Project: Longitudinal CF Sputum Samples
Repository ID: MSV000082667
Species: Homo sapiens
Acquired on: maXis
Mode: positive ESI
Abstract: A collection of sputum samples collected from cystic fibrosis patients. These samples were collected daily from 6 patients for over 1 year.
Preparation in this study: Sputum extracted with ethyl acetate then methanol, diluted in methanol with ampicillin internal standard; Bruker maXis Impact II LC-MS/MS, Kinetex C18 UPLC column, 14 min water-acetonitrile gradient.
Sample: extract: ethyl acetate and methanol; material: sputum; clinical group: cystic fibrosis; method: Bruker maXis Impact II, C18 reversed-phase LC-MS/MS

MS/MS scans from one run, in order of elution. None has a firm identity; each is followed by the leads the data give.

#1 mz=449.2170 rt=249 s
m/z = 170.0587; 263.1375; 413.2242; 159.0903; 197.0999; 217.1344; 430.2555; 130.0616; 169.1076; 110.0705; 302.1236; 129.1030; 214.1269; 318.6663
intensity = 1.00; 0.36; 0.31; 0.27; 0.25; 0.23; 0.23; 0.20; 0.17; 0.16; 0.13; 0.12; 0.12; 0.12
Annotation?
Tentative composition C25H29N4O4+. Confidence 0.60.
Possible structures for C25H28N4O4 [M+H]+ (probability): NC(Cc1c[nH]c2ccccc12)C(=O)N1CCC(C(=O)NC(C(=O)O)c2ccccc2)CC1 (12%); not listed (88%)
Annotated peaks: 110.0705 C5H8N3+; 130.0616 C4H8N3O2+; 159.0903 C10H11N2+; 169.1076 C7H13N4O+; 263.1375 C14H19N2O3+

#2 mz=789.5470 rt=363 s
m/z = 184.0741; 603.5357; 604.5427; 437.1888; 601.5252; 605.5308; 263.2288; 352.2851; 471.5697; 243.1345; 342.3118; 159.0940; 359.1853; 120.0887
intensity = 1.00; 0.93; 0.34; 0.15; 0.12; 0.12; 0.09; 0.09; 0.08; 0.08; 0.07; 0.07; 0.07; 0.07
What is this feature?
Tentative composition C42H79NO10P+. What was isolated is the M+1 isotope of that ion. Confidence 0.71.

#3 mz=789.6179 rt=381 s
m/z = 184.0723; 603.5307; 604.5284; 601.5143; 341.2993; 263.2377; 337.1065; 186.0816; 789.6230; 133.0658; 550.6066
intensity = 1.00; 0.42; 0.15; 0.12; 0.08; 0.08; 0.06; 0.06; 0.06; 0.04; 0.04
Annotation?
A weak lead: PC 36:1, C44H86NO8P, [M+H]+. What was isolated is the M+1 isotope of that ion. Confidence 0.56.

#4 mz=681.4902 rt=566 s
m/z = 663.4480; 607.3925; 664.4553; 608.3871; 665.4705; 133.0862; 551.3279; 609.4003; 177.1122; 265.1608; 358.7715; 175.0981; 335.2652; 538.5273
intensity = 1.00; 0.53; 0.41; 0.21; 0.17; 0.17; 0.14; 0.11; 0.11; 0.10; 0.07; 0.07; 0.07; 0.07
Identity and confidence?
Fragments with one fitting formula: 133.0862 C6H13O3+. Often a marker: 133.0862 (polyethylene glycol unit); isomers are possible.

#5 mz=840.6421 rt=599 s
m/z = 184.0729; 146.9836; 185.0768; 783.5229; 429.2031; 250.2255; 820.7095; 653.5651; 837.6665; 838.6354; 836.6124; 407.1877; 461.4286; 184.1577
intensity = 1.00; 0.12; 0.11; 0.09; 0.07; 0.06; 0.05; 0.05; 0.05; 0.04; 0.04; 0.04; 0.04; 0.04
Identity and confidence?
Tentative composition C46H92NNaO8P+. Confidence 0.58.
Annotated peaks: 146.9836 C4H4O4P+

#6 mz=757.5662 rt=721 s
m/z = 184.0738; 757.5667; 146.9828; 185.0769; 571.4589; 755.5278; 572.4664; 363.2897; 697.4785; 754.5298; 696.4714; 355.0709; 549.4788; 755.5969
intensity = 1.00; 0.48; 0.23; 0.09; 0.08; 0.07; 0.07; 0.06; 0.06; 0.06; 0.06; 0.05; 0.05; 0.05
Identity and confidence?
A weak lead: SM 40:7;O2, C45H79N2O6P, [M+H-H2O]+. This scan alone may not settle the call. Confidence 0.62.
Annotated peaks: 571.4589 C32H64N2O4P+; 757.5667 C45H78N2O5P+ (precursor)

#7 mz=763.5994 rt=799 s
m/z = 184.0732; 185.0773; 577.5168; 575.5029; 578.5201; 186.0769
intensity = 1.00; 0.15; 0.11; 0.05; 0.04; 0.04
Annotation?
Probably PC 34:0, C42H84NO8P, as [M+H]+. What was isolated is the M+1 isotope of that ion. Confidence 0.75.

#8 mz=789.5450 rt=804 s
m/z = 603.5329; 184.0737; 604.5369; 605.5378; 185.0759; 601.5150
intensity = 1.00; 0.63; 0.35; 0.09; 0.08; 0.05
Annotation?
A weak lead: PS 36:2, C42H78NO10P, [M+H]+. What was isolated is the M+1 isotope of that ion. Confidence 0.53.

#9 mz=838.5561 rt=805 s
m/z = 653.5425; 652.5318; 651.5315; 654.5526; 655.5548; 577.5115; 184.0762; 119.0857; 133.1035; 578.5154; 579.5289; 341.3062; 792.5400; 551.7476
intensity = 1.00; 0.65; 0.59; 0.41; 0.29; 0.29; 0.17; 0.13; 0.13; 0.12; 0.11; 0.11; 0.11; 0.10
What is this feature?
Probably PS 40:5, C46H80NO10P, as [M+H]+. Confidence 0.87.
Annotated peaks: 119.0857 C9H11+; 341.3062 C24H39N+•

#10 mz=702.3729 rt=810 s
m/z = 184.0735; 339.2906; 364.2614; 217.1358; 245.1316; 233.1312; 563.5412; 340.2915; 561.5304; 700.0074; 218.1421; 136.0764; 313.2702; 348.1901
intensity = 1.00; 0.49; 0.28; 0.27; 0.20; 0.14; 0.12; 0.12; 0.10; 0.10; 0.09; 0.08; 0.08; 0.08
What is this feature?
No annotation.
